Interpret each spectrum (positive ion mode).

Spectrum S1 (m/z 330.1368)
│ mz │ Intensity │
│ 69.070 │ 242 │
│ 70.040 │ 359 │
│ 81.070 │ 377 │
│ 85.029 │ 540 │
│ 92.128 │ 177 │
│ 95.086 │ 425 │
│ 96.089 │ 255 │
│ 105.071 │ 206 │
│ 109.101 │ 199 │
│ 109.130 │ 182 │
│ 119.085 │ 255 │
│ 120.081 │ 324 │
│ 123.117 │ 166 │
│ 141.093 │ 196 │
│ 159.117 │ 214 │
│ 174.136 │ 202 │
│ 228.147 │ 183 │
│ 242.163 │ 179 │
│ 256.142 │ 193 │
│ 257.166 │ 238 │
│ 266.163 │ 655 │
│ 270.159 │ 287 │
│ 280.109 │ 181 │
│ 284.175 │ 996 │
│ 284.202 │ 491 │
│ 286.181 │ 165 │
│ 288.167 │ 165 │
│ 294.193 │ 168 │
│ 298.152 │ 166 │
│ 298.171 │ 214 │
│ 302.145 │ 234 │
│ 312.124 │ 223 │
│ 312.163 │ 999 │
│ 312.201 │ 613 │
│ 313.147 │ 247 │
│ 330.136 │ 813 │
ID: By mass alone: 159.117 C12H15+, 123.117 C9H15+, 120.081 C8H10N+, 119.085 C9H11+, 109.101 C8H13+, 105.071 C8H9+, 95.086 C7H11+, 85.029 C4H5O2+, 81.070 C6H9+, 70.040 C2H4N3+, 69.070 C5H9+. Formula: undetermined. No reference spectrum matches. Observed at 16.7 min.

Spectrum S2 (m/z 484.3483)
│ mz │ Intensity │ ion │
│ 57.034 │ 41 │ C3H5O+ │
│ 59.049 │ 959 │ C3H7O+ │
│ 69.070 │ 25 │  │
│ 87.081 │ 28 │  │
│ 89.060 │ 24 │  │
│ 97.065 │ 42 │ C6H9O+ │
│ 101.060 │ 95 │ C5H9O2+ │
│ 103.039 │ 44 │ C4H7O3+ │
│ 103.076 │ 999 │ C5H11O2+ │
│ 115.076 │ 235 │ C6H11O2+ │
│ 117.091 │ 45 │ C6H13O2+ │
│ 131.071 │ 49 │ C6H11O3+ │
│ 133.086 │ 22 │  │
│ 139.112 │ 24 │  │
│ 157.123 │ 31 │  │
│ 161.117 │ 173 │ C8H17O3+ │
│ 285.920 │ 25 │  │
ID: Ion formula probably C23H50NO9+. Observed at 16.7 min.

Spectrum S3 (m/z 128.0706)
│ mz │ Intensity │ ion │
│ 56.050 │ 169 │ C3H6N+ (loss of C3H4O2) │
│ 84.081 │ 999 │ C5H10N+ (loss of CO2) │
│ 128.071 │ 479 │ C6H10NO2+ precursor │
ID: Likely formula C6H9NO2 ([M+H]+, ion C6H10NO2+). Observed at 16.7 min.
Structure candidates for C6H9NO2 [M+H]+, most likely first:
- O=C(O)C1=NCCCC1: 0.16
- 5-ethenyl-4-methyl-1,3-oxazolidin-2-one, C=CC1OC(=O)NC1C: 0.03
- 5-[(E)-prop-1-enyl]-1,3-oxazolidin-2-one, CC=CC1CNC(=O)O1: 0.03
- not listed: 0.78

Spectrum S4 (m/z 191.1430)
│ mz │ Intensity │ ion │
│ 69.034 │ 18 │ C4H5O+ (loss of C9H14) │
│ 69.070 │ 26 │ C5H9+ (loss of C8H10O) │
│ 81.070 │ 31 │ C6H9+ (loss of C7H10O) │
│ 83.049 │ 14 │ C5H7O+ (loss of C8H12) │
│ 83.086 │ 21 │ C6H11+ (loss of C7H8O) │
│ 91.054 │ 21 │ C7H7+ (loss of C6H12O) │
│ 93.070 │ 41 │ C7H9+ (loss of C6H10O) │
│ 95.049 │ 12 │ C6H7O+ (loss of C7H12) │
│ 95.086 │ 43 │ C7H11+ (loss of C6H8O) │
│ 97.065 │ 15 │ C6H9O+ (loss of C7H10) │
│ 105.070 │ 42 │ C8H9+ (loss of C5H10O) │
│ 107.086 │ 80 │ C8H11+ (loss of C5H8O) │
│ 109.065 │ 19 │ C7H9O+ (loss of C6H10) │
│ 109.101 │ 34 │ C8H13+ (loss of C5H6O) │
│ 117.070 │ 19 │ C9H9+ (loss of C4H10O) │
│ 119.086 │ 40 │ C9H11+ (loss of C4H8O) │
│ 121.065 │ 45 │ C8H9O+ (loss of C5H10) │
│ 121.101 │ 84 │ C9H13+ (loss of C4H6O) │
│ 123.081 │ 14 │ C8H11O+ (loss of C5H8) │
│ 131.086 │ 101 │ C10H11+ (loss of C3H8O) │
│ 133.101 │ 86 │ C10H13+ (loss of C3H6O) │
│ 135.081 │ 83 │ C9H11O+ (loss of C4H8) │
│ 135.117 │ 73 │ C10H15+ (loss of C3H4O) │
│ 145.101 │ 169 │ C11H13+ (loss of C2H6O) │
│ 147.081 │ 20 │ C10H11O+ (loss of C3H8) │
│ 147.117 │ 60 │ C11H15+ (loss of C2H4O) │
│ 149.060 │ 21 │  │
│ 149.096 │ 78 │ C10H13O+ (loss of C3H6) │
│ 149.133 │ 67 │ C11H17+ (loss of C2H2O) │
│ 163.076 │ 26 │  │
│ 163.112 │ 56 │ C11H15O+ (loss of C2H4) │
│ 163.148 │ 43 │ C12H19+ (loss of CO) │
│ 173.060 │ 23 │  │
│ 173.096 │ 170 │  │
│ 173.133 │ 143 │ C13H17+ (loss of H2O) │
│ 191.143 │ 999 │ C13H19O+ precursor │
ID: Ion formula C13H19O+; adduct and structure open. Observed at 16.8 min.

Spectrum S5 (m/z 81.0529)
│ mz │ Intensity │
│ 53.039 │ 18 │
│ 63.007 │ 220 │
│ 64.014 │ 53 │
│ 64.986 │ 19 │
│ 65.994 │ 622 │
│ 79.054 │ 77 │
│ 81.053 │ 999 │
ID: Ion formula probably C5H6N+. The selected precursor is its M+1 isotope peak. Observed at 16.6 min.

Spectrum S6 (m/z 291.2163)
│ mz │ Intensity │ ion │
│ 57.034 │ 285 │ C3H5O+ │
│ 59.049 │ 653 │ C3H7O+ │
│ 81.070 │ 431 │ C6H9+ │
│ 95.086 │ 439 │ C7H11+ (loss of C8H20O5) │
│ 105.070 │ 291 │ C8H9+ (loss of C7H22O5) │
│ 107.086 │ 446 │ C8H11+ (loss of C7H20O5) │
│ 109.101 │ 398 │ C8H13+ (loss of C7H18O5) │
│ 119.086 │ 372 │ C9H11+ (loss of C6H20O5) │
│ 121.101 │ 337 │ C9H13+ (loss of C6H18O5) │
│ 123.081 │ 462 │ C8H11O+ (loss of C7H20O4) │
│ 133.101 │ 358 │ C10H13+ (loss of C5H18O5) │
│ 135.081 │ 315 │ C9H11O+ (loss of C6H20O4) │
│ 135.117 │ 282 │ C10H15+ (loss of C5H16O5) │
│ 145.102 │ 345 │ C11H13+ (loss of C4H18O5) │
│ 147.117 │ 340 │ C11H15+ (loss of C4H16O5) │
│ 149.096 │ 280 │ C10H13O+ (loss of C5H18O4) │
│ 157.102 │ 282 │ C12H13+ (loss of C3H18O5) │
│ 159.117 │ 415 │ C12H15+ (loss of C3H16O5) │
│ 161.097 │ 292 │  │
│ 163.112 │ 326 │  │
│ 171.117 │ 330 │  │
│ 185.133 │ 337 │  │
│ 196.125 │ 379 │  │
│ 227.143 │ 373 │  │
│ 227.180 │ 274 │  │
│ 231.102 │ 344 │  │
│ 231.138 │ 453 │  │
│ 231.175 │ 290 │  │
│ 245.154 │ 728 │  │
│ 245.190 │ 363 │  │
│ 255.138 │ 302 │  │
│ 255.175 │ 409 │  │
│ 259.098 │ 279 │  │
│ 259.133 │ 270 │  │
│ 273.147 │ 887 │  │
│ 273.185 │ 999 │  │
ID: Ion formula probably C15H31O5+. A better scan would help confirm this. Observed at 16.8 min.

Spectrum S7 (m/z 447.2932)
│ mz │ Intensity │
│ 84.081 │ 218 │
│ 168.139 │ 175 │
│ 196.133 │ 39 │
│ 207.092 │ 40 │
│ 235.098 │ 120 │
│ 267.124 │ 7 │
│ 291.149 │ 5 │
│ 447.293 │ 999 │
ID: By mass alone: 168.139 C10H18NO+, 84.081 C5H10N+. Formula: undetermined. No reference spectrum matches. Observed at 16.7 min.

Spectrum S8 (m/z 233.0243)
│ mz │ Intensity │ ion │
│ 59.049 │ 43 │ C3H7O+ (loss of C6H4Cl2N2) │
│ 72.045 │ 999 │ C3H6NO+ (loss of C6H5Cl2N) │
│ 81.070 │ 42 │ C6H9+ (loss of C3H2Cl2N2O) │
│ 95.086 │ 55 │ C7H11+ (loss of C2Cl2N2O) │
│ 105.070 │ 42 │ C8H9+ (loss of CH2Cl2N2O) │
│ 107.086 │ 45 │ C8H11+ (loss of CCl2N2O) │
│ 109.101 │ 30 │  │
│ 119.086 │ 57 │ C9H11+ (loss of Cl2N2O) │
│ 121.101 │ 30 │  │
│ 123.081 │ 30 │  │
│ 131.086 │ 65 │  │
│ 133.101 │ 46 │  │
│ 135.081 │ 31 │  │
│ 137.096 │ 28 │  │
│ 145.101 │ 115 │  │
│ 147.117 │ 49 │  │
│ 149.096 │ 37 │  │
│ 159.081 │ 37 │  │
│ 159.117 │ 155 │  │
│ 160.125 │ 31 │  │
│ 161.096 │ 28 │  │
│ 171.117 │ 38 │  │
│ 173.096 │ 97 │  │
│ 173.133 │ 194 │  │
│ 175.112 │ 83 │  │
│ 177.091 │ 70 │  │
│ 187.112 │ 64 │  │
│ 187.148 │ 207 │  │
│ 191.107 │ 49 │  │
│ 191.143 │ 80 │  │
│ 197.133 │ 38 │  │
│ 205.159 │ 53 │  │
│ 215.107 │ 58 │  │
│ 215.143 │ 155 │  │
│ 215.180 │ 29 │  │
│ 233.025 │ 453 │ C9H11Cl2N2O+ precursor │
ID: Tentatively Diuron, CN(C)C(=O)Nc1ccc(Cl)c(Cl)c1 (C9H10Cl2N2O, [M+H]+). Observed at 16.8 min.
Structure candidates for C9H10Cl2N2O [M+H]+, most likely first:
- Diuron, CN(C)C(=O)Nc1ccc(Cl)c(Cl)c1: 0.65
- not listed: 0.35

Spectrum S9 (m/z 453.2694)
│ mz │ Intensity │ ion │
│ 57.034 │ 28 │  │
│ 59.049 │ 999 │ C3H7O+ │
│ 69.070 │ 25 │  │
│ 81.070 │ 24 │  │
│ 85.065 │ 36 │  │
│ 89.060 │ 27 │  │
│ 95.086 │ 36 │  │
│ 103.076 │ 226 │ C5H11O2+ │
│ 109.065 │ 22 │  │
│ 109.101 │ 29 │  │
│ 115.075 │ 23 │  │
│ 117.091 │ 56 │ C6H13O2+ │
│ 119.086 │ 22 │  │
│ 121.101 │ 42 │ C9H13+ │
│ 123.080 │ 22 │  │
│ 131.071 │ 856 │ C6H11O3+ │
│ 133.101 │ 27 │  │
│ 135.081 │ 24 │  │
│ 135.117 │ 28 │  │
│ 145.101 │ 29 │  │
│ 147.117 │ 23 │  │
│ 171.117 │ 23 │  │
ID: Ion formula probably C21H41O10+. Observed at 16.7 min.

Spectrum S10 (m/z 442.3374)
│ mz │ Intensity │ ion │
│ 57.034 │ 84 │ C3H5O+ │
│ 59.049 │ 999 │ C3H7O+ │
│ 99.081 │ 25 │  │
│ 115.076 │ 49 │ C6H11O2+ │
│ 117.091 │ 340 │ C6H13O2+ │
│ 175.133 │ 52 │ C9H19O3+ │
│ 194.098 │ 43 │  │
│ 195.100 │ 59 │  │
│ 207.092 │ 59 │  │
│ 208.096 │ 81 │  │
│ 209.116 │ 27 │  │
│ 210.092 │ 116 │  │
│ 211.095 │ 131 │  │
│ 235.123 │ 75 │  │
│ 236.103 │ 24 │  │
│ 236.127 │ 117 │  │
│ 263.130 │ 77 │  │
│ 264.133 │ 152 │  │
│ 338.103 │ 24 │  │
│ 339.109 │ 84 │  │
│ 351.096 │ 59 │  │
│ 353.112 │ 131 │  │
│ 381.144 │ 39 │  │
│ 396.154 │ 63 │  │
ID: [M+NH4]+ of C21H44O8, probably PPG (7), CC(O)COC(C)COC(C)COC(C)COC(C)COC(C)COC(C)CO. Class: Organooxygen compounds. Observed at 16.6 min.
Structure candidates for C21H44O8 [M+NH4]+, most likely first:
- PPG (7), CC(O)COC(C)COC(C)COC(C)COC(C)COC(C)COC(C)CO: 0.83
- not listed: 0.17

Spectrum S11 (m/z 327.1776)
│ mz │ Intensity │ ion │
│ 69.070 │ 19 │ C5H9+ │
│ 81.070 │ 27 │ C6H9+ │
│ 95.086 │ 27 │ C7H11+ │
│ 105.070 │ 17 │  │
│ 107.049 │ 27 │ C7H7O+ │
│ 107.086 │ 17 │ C8H11+ │
│ 109.101 │ 19 │ C8H13+ │
│ 119.086 │ 15 │  │
│ 121.065 │ 33 │ C8H9O+ │
│ 121.101 │ 18 │ C9H13+ │
│ 133.101 │ 15 │  │
│ 135.081 │ 18 │ C9H11O+ (loss of C6H17NaO5) │
│ 145.101 │ 21 │ C11H13+ (loss of C4H15NaO6) │
│ 147.081 │ 21 │ C10H11O+ (loss of C5H17NaO5) │
│ 157.101 │ 14 │  │
│ 159.117 │ 14 │  │
│ 161.096 │ 41 │ C11H13O+ (loss of C4H15NaO5) │
│ 163.112 │ 13 │  │
│ 173.133 │ 17 │ C13H17+ (loss of C2H11NaO6) │
│ 175.112 │ 18 │ C12H15O+ (loss of C3H13NaO5) │
│ 185.027 │ 13 │  │
│ 185.133 │ 13 │  │
│ 213.164 │ 14 │  │
│ 239.143 │ 17 │  │
│ 255.157 │ 424 │ C12H24NaO4+ (loss of C3H4O2) │
│ 263.143 │ 18 │  │
│ 267.138 │ 31 │  │
│ 267.174 │ 18 │  │
│ 281.154 │ 40 │  │
│ 281.190 │ 17 │  │
│ 285.131 │ 49 │ C12H22NaO6+ (loss of C3H6) │
│ 295.136 │ 33 │  │
│ 309.149 │ 53 │  │
│ 309.185 │ 37 │  │
│ 313.148 │ 43 │  │
│ 327.178 │ 999 │ C15H28NaO6+ precursor │
ID: Ion formula probably C15H28NaO6+. Observed at 16.8 min.

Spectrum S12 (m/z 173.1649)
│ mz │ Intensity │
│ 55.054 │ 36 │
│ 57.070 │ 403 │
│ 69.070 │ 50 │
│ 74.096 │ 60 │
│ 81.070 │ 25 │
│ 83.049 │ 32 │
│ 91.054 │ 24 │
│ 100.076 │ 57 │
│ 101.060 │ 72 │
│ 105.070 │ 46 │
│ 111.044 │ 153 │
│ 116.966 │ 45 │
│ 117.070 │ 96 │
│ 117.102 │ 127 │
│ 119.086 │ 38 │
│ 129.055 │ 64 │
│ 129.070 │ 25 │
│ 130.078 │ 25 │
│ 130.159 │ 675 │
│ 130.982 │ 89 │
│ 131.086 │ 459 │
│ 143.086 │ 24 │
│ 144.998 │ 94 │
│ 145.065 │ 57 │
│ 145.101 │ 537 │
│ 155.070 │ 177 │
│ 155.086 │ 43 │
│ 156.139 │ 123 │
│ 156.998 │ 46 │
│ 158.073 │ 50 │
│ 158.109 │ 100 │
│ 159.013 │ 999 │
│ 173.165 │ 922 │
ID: Likely formula C9H20N2O ([M+H]+, ion C9H21N2O+). Observed at 16.7 min.

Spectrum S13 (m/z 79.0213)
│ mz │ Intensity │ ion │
│ 61.011 │ 213 │ C2H5S+ (loss of H2O) │
│ 62.019 │ 53 │  │
│ 62.990 │ 23 │  │
│ 63.998 │ 632 │  │
│ 79.021 │ 999 │ C2H7OS+ precursor │
ID: [M+H]+ of C2H6OS: Dimethyl sulfoxide, C[S+](C)[O-]. Observed at 16.8 min.
Structure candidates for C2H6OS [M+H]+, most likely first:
- Dimethyl sulfoxide, C[S+](C)[O-]: 0.90
- not listed: 0.10

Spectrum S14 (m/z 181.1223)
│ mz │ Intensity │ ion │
│ 55.054 │ 33 │ C4H7+ (loss of C7H10O2) │
│ 57.070 │ 30 │ C4H9+ (loss of C7H8O2) │
│ 69.070 │ 27 │  │
│ 79.054 │ 28 │ C6H7+ (loss of C5H10O2) │
│ 81.070 │ 55 │ C6H9+ (loss of C5H8O2) │
│ 83.049 │ 40 │ C5H7O+ (loss of C6H10O) │
│ 85.065 │ 22 │  │
│ 93.070 │ 106 │ C7H9+ (loss of C4H8O2) │
│ 95.049 │ 24 │  │
│ 95.086 │ 92 │ C7H11+ (loss of C4H6O2) │
│ 97.065 │ 38 │ C6H9O+ (loss of C5H8O) │
│ 107.086 │ 153 │ C8H11+ (loss of C3H6O2) │
│ 109.065 │ 33 │ C7H9O+ (loss of C4H8O) │
│ 109.101 │ 30 │ C8H13+ (loss of C3H4O2) │
│ 111.044 │ 265 │ C6H7O2+ (loss of C5H10) │
│ 111.081 │ 48 │ C7H11O+ (loss of C4H6O) │
│ 117.070 │ 20 │  │
│ 119.086 │ 25 │  │
│ 121.065 │ 55 │ C8H9O+ (loss of C3H8O) │
│ 121.101 │ 204 │ C9H13+ (loss of C2H4O2) │
│ 123.081 │ 76 │ C8H11O+ (loss of C3H6O) │
│ 125.060 │ 119 │ C7H9O2+ (loss of C4H8) │
│ 135.081 │ 147 │ C9H11O+ (loss of C2H6O) │
│ 135.117 │ 200 │ C10H15+ (loss of CH2O2) │
│ 139.076 │ 54 │ C8H11O2+ (loss of C3H6) │
│ 139.112 │ 23 │  │
│ 145.101 │ 103 │ C11H13+ (loss of 2 H2O) │
│ 149.024 │ 663 │  │
│ 153.070 │ 37 │  │
│ 153.128 │ 44 │ C10H17O+ (loss of CO) │
│ 163.039 │ 342 │  │
│ 163.076 │ 42 │  │
│ 163.112 │ 227 │ C11H15O+ (loss of H2O) │
│ 163.149 │ 34 │  │
│ 166.078 │ 78 │  │
│ 181.123 │ 999 │ C11H17O2+ precursor │
ID: Ion formula C11H17O2+; adduct and structure open. Observed at 16.7 min.

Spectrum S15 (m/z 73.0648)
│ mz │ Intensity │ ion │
│ 53.039 │ 34 │  │
│ 55.055 │ 999 │ C4H7+ (loss of H2O) │
│ 58.042 │ 40 │  │
│ 73.065 │ 518 │ C4H9O+ precursor │
ID: Likely formula C4H8O ([M+H]+, ion C4H9O+). Observed at 16.8 min.
Structure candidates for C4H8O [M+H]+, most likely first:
- Butanone, CCC(C)=O: 0.47
- 2-methylpropanal, CC(C)C=O: 0.11
- not listed: 0.42

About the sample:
MS platform: Q Exactive HF
This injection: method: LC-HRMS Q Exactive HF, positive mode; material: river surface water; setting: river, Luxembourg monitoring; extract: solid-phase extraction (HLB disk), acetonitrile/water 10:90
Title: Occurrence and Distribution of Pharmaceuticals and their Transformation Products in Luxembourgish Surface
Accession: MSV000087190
